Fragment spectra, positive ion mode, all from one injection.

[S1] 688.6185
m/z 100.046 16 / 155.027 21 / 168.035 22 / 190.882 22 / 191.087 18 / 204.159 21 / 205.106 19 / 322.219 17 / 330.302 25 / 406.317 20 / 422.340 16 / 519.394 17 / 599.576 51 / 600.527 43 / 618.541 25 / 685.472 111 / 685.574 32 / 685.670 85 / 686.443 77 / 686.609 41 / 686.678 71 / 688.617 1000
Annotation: Likely inorganic or metal-containing ion. This scan alone may not settle the call. Estimated probability 0.78. RT 432 s.

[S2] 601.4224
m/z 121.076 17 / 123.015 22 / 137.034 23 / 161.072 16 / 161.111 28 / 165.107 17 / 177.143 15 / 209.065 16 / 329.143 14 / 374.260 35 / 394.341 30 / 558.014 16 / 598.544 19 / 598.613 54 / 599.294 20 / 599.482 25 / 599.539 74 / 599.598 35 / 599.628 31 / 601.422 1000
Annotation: Low-mass fragments fit 137.034 C6H5N2O2+, 121.076 C7H9N2+. No formula scored well. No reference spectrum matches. RT 433 s.

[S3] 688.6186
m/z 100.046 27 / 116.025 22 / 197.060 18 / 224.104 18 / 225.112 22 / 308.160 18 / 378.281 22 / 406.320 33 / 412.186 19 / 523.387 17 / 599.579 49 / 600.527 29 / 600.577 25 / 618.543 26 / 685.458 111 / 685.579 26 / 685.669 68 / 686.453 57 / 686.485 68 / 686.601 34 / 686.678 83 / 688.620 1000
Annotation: Likely inorganic or metal-containing ion. This scan alone may not settle the call. Estimated probability 0.78. RT 434 s.

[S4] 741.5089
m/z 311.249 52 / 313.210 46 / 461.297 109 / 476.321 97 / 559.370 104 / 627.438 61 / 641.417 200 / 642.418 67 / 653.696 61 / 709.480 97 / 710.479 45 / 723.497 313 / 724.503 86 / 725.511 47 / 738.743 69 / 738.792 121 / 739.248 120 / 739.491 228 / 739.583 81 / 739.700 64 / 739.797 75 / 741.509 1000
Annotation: Losses from the precursor: H2O to 723.497, CH4O to 709.480. No formula scored well. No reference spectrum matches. RT 443 s.

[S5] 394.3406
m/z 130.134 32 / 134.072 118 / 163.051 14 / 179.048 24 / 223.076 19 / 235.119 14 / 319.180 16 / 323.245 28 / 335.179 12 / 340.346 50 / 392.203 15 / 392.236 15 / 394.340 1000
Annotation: Low-mass fragments fit 134.072 C7H8N3+, 130.134 C6H16N3+. No formula scored well. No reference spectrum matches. RT 453 s.

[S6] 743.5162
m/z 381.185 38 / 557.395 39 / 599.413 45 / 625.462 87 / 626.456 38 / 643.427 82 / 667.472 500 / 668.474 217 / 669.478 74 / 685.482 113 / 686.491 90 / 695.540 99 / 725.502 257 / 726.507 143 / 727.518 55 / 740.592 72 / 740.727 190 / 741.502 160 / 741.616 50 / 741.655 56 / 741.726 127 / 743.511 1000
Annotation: Losses from the precursor: H2O to 725.502. No formula scored well. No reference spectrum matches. RT 464 s.

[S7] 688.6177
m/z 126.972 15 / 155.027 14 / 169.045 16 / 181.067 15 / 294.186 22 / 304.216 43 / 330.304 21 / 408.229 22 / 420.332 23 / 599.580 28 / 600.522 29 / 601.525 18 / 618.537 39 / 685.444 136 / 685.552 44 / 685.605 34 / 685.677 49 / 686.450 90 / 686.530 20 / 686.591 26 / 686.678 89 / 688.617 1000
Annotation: Likely inorganic or metal-containing ion. This scan alone may not settle the call. Estimated probability 0.77. RT 467 s.

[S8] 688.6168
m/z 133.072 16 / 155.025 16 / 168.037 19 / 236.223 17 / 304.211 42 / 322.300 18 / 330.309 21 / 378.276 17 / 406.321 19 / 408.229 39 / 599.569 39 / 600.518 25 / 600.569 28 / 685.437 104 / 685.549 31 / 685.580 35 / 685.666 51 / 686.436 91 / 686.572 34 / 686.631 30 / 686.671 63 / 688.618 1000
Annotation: Likely inorganic or metal-containing ion. This scan alone may not settle the call. Estimated probability 0.75. RT 469 s.

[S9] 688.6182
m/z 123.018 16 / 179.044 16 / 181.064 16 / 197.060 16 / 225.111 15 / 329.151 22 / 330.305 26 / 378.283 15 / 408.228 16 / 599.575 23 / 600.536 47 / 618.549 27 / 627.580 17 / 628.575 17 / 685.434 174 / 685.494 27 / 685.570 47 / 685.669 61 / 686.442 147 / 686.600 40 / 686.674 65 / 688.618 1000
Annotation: Likely inorganic or metal-containing ion. This scan alone may not settle the call. Estimated probability 0.78. RT 470 s.

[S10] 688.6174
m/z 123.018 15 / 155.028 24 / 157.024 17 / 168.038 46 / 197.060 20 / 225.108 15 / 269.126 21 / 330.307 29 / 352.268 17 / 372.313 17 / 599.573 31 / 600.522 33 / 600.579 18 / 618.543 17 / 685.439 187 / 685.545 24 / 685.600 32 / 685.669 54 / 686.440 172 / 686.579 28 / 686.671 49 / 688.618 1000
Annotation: Likely inorganic or metal-containing ion. This scan alone may not settle the call. Estimated probability 0.78. RT 472 s.

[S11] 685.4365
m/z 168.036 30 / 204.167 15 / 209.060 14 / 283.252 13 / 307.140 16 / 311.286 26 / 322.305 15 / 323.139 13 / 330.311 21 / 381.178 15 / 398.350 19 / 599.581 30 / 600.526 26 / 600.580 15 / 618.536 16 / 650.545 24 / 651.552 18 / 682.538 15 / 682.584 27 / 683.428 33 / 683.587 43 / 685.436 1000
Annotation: Composition C42H63NaO4P+; not identified further. Another ion of the same compound would help confirm this. RT 473 s.

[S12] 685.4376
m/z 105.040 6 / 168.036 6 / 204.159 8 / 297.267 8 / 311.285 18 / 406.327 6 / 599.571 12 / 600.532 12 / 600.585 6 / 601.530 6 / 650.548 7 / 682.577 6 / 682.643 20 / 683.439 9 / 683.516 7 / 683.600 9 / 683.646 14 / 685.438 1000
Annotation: Composition C42H63NaO4P+; not identified further. Another ion of the same compound would help confirm this. RT 475 s.

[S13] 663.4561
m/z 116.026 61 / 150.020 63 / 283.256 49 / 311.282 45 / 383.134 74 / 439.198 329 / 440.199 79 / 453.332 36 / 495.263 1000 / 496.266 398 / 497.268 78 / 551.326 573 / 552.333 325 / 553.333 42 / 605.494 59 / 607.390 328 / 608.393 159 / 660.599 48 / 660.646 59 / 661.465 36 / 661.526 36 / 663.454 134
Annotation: Composition C42H64O4P+; not identified further. This scan alone may not settle the call. RT 477 s.

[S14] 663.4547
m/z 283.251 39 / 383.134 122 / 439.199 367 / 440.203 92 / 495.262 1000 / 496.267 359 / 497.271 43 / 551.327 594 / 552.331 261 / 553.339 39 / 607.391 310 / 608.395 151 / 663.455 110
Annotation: Composition C42H64O4P+; not identified further. This scan alone may not settle the call. RT 481 s.

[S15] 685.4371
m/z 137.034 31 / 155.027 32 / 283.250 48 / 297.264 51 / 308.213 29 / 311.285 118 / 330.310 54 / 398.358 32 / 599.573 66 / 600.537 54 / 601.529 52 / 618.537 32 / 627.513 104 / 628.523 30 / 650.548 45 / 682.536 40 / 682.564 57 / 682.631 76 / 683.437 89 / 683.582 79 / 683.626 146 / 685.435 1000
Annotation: Composition C42H63NaO4P+; not identified further. Another ion of the same compound would help confirm this. RT 513 s.

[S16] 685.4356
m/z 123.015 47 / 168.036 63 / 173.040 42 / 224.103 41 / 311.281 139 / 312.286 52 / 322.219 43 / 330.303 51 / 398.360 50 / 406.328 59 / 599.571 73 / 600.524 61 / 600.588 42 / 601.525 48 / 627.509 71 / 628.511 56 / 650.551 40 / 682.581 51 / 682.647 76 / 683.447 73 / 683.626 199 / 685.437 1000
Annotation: Composition C42H63NaO4P+; not identified further. Another ion of the same compound would help confirm this. RT 515 s.

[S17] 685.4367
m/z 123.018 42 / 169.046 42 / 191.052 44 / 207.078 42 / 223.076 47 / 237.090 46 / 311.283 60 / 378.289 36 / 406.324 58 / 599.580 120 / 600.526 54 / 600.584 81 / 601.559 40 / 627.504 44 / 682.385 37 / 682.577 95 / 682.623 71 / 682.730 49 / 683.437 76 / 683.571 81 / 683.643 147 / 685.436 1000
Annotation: Composition C42H63NaO4P+; not identified further. Another ion of the same compound would help confirm this. RT 518 s.

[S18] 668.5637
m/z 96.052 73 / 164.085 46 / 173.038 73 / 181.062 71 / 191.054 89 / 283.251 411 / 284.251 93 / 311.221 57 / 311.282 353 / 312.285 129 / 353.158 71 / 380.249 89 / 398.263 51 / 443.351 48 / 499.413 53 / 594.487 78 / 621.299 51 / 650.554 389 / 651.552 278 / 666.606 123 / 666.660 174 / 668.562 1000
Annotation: Tentative composition C43H74NO4+. This scan alone may not settle the call. RT 539 s.

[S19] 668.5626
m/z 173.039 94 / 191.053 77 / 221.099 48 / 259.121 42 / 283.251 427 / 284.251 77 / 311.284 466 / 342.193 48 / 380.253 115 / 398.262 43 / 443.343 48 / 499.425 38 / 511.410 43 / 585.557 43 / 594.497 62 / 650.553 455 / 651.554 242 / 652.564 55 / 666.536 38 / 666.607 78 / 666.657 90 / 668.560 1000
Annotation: Tentative composition C43H74NO4+. This scan alone may not settle the call. RT 540 s.

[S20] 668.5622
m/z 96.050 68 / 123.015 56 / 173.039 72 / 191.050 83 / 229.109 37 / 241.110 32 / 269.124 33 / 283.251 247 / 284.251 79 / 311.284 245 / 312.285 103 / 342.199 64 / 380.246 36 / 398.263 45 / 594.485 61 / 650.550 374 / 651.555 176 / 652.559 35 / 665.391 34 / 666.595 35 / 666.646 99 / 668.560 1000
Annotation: Tentative composition C43H74NO4+. This scan alone may not settle the call. RT 542 s.

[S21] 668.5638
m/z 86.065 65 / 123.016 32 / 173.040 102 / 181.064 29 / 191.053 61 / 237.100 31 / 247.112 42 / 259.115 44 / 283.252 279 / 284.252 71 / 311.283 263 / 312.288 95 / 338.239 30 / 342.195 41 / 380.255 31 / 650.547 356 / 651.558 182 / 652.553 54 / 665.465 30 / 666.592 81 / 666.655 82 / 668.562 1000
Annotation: Tentative composition C43H74NO4+. This scan alone may not settle the call. RT 543 s.

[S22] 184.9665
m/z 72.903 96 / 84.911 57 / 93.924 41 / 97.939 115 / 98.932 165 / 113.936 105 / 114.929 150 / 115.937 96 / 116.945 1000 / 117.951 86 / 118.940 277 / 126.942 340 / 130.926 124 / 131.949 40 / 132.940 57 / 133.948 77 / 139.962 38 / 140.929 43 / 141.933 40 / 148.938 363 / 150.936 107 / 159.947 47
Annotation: Likely inorganic or metal-containing ion. Estimated probability 0.80. RT 583 s.

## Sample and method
Sample origin: Lyngbya sp.
MS platform: impact HD
Material: cyanobacterial biomass
Extract: dichloromethane-methanol (2:1)
Shrimp association: shrimp
Setting: Papua New Guinea
Latitude and longitude as deposited: 4.27 S, 152.34 E
Data set: Moorena bouillonii extracts
